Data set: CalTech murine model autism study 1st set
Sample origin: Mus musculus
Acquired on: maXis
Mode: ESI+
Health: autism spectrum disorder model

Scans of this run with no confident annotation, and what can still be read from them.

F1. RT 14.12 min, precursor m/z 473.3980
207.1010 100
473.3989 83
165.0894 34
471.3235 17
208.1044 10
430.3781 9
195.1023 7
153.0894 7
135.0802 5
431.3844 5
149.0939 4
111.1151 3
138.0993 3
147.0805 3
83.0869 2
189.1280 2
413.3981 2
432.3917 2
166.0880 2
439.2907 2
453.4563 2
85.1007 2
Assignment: Tentative composition C31H53O3+. Another ion of the same compound would help confirm this. Confidence 0.72.
Peaks: 135.0802: C9H11O+; 153.0894: C9H13O2+; 165.0894: C10H13O2+; 207.1010: C12H15O3+; 473.3989: precursor

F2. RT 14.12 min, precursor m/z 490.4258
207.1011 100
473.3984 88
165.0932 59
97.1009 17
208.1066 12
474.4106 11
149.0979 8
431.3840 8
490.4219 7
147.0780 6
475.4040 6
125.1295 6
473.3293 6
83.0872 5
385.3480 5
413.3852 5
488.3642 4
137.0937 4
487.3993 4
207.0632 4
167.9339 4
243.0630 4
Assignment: Tentative composition C31H56NO3+. Another ion of the same compound would help confirm this. Confidence 0.75.
Peaks: 97.1009: C7H13+; 207.1011: C12H15O3+; 473.3984: C31H53O3+ (loss of NH3); 490.4219: precursor

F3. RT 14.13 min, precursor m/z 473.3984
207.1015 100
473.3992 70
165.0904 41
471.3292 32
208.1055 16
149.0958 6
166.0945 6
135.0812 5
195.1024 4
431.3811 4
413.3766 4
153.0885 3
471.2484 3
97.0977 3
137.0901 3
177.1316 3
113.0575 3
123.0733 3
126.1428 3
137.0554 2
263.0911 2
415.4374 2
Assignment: alpha-TOCHOPHERYL ACETATE, CC(=O)Oc1c(C)c(C)c2c(c1C)CCC(C)(CCCC(C)CCCC(C)CCCC(C)C)O2 or a close isomer (C31H52O3, [M+H]+). Class: Prenol lipids. This scan alone may not settle the call. Confidence 0.93.
Structure candidates for C31H52O3 [M+H]+, most likely first: alpha-TOCHOPHERYL ACETATE, CC(=O)Oc1c(C)c(C)c2c(c1C)CCC(C)(CCCC(C)CCCC(C)CCCC(C)C)O2, p=0.32; CCC1COc2c(C)c(C)c(OC(C)=O)c(C)c2C1CCC(C)CCCC(C)CCCC(C)C, p=0.08; CCCCCCCCCCCCCCCCC1(C)CCc2c(C)c(OC(C)=O)c(C)c(C)c2O1, p=0.06; not listed, p=0.54
Peaks: 149.0958: C10H13O+; 165.0904: C10H13O2+; 207.1015: C12H15O3+; 473.3992: precursor

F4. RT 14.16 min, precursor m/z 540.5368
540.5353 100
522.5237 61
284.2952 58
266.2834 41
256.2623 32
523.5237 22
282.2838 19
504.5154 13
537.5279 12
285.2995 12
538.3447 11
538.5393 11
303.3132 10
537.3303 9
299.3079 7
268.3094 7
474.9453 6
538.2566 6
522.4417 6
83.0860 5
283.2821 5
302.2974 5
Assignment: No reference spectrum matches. No confident formula. Losses from the precursor: H2O to 522.5237, 2 H2O to 504.5154.

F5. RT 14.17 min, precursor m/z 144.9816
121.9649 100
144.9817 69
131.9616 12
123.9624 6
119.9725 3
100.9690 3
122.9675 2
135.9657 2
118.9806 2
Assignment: Likely inorganic or metal-containing ion. Confidence 0.80.

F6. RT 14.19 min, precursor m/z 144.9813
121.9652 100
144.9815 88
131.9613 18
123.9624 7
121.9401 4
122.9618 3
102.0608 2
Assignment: Likely inorganic or metal-containing ion. Confidence 0.80.

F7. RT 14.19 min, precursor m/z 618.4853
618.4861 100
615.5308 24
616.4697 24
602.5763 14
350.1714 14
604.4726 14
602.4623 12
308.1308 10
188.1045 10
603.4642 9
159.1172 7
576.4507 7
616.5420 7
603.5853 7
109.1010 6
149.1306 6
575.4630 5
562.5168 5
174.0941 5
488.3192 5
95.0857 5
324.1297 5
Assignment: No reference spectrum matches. No confident formula. Low-mass fragments fit 109.1010 C8H13+, 95.0857 C7H11+.

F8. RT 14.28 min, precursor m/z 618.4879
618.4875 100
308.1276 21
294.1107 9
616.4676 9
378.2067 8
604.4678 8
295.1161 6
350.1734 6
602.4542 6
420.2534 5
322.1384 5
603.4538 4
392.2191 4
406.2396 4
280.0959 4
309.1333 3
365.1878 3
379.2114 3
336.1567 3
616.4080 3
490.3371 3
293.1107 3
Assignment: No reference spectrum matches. Candidate ion formulas, none certain: C41H64NO3+, score 0.22.

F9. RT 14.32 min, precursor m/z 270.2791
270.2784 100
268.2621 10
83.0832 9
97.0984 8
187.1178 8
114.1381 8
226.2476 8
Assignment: Tentative composition C17H36NO+.

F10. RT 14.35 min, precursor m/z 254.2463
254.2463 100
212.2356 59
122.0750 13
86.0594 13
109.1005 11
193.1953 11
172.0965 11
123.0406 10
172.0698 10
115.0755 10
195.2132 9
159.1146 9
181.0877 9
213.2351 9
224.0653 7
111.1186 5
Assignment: Tentative composition C16H32NO+. This scan alone may not settle the call.

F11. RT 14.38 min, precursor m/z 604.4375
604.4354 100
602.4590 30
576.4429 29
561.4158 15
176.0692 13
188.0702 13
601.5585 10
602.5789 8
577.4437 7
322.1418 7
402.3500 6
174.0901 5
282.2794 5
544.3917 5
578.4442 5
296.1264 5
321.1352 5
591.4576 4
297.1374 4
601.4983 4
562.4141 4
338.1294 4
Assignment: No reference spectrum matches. No confident formula. Losses from the precursor: CO to 576.4429.

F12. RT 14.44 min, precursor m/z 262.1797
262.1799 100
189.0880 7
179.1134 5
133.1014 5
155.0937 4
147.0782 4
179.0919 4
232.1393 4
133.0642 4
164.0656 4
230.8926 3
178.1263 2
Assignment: Tentative composition C16H24NO2+.

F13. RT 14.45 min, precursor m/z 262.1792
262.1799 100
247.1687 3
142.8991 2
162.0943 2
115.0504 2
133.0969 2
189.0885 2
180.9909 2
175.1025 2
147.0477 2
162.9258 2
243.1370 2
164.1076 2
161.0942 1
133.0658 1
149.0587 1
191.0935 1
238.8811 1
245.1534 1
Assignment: Tentative composition C16H24NO2+.

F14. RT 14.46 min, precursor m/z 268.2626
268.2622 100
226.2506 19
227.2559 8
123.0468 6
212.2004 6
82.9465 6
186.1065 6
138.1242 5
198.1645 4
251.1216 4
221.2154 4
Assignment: Tentative composition C17H34NO+. This scan alone may not settle the call.

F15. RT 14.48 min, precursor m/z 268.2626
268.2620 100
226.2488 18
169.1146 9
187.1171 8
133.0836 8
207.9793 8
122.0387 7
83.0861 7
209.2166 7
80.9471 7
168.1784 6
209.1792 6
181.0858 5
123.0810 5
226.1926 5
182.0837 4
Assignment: Tentative composition C17H34NO+. This scan alone may not settle the call.

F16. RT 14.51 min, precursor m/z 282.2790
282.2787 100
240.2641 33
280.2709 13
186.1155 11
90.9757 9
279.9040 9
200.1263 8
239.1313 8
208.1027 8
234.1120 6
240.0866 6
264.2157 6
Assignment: Tentative composition C18H36NO+.

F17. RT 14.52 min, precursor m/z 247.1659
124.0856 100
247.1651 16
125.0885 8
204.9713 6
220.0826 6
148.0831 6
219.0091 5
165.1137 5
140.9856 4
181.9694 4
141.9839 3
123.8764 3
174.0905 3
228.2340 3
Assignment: Tentative composition C12H19N6+. This scan alone may not settle the call. Confidence 0.90.
Peaks: 124.0856: C6H10N3+; 165.1137: C8H13N4+ (loss of C4H6N2); 247.1651: precursor

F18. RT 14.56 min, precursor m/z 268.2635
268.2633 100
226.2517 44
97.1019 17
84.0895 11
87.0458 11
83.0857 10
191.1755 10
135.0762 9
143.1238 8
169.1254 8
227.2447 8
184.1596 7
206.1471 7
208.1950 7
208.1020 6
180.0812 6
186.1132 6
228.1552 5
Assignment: Tentative composition C17H34NO+. This scan alone may not settle the call.

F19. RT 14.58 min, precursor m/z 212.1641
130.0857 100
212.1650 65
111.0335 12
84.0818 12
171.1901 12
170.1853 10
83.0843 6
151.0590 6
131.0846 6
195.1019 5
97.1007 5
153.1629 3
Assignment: Likely formula C12H21NO2 ([M+H]+, ion C12H22NO2+). Confidence 0.84.
Structure candidates for C12H21NO2 [M+H]+, most likely first: 1-(cyclohexylamino)cyclopentane-1-carboxylic acid, O=C(O)C1(NC2CCCCC2)CCCC1, p=0.14; cyclohexyl piperidine-2-carboxylate, O=C(OC1CCCCC1)C1CCCCN1, p=0.04; cyclohexyl piperidine-1-carboxylate, O=C(OC1CCCCC1)N1CCCCC1, p=0.04; not listed, p=0.78
Peaks: 83.0843: C6H11+; 97.1007: C7H13+; 130.0857: C6H12NO2+ (loss of C6H10); 131.0846: C10H11+ (loss of C2H11NO2); 212.1650: precursor

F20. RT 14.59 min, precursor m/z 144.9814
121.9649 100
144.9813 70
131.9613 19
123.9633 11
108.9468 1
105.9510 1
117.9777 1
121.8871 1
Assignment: Likely inorganic or metal-containing ion. Confidence 0.80.

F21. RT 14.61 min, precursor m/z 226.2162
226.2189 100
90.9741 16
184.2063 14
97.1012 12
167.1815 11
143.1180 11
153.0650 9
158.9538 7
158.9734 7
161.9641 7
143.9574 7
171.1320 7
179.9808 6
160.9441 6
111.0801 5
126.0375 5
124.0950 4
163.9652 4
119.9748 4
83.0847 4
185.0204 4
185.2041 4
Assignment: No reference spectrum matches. No confident formula. Losses from the precursor: C2H2O to 184.2063. Low-mass fragments fit 111.0801 C7H11O+, 97.1012 C7H13+, 83.0847 C6H11+.

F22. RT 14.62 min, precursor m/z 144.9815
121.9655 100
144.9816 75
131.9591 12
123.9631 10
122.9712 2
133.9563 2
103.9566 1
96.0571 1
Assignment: Likely inorganic or metal-containing ion. Confidence 0.80.
